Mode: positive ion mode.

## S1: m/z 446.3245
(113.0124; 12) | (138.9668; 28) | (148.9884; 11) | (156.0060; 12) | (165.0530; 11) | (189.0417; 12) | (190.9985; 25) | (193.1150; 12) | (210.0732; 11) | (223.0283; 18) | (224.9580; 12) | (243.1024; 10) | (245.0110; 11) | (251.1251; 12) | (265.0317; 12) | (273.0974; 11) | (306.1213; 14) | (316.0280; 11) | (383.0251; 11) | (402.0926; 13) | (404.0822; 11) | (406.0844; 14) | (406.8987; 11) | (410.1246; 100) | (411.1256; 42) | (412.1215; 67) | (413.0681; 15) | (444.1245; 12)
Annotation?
Tentative composition C27H44NO4+. This scan alone may not settle the call. Much of the strong signal is not assigned to this ion. Observed at 7.4 min.

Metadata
Species: Cyanobacteria
MS platform: maXis
Preparation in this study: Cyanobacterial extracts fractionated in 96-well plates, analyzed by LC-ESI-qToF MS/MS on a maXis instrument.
Method: LC-ESI-qToF MS/MS, maXis
Dataset: Cyanobacteria
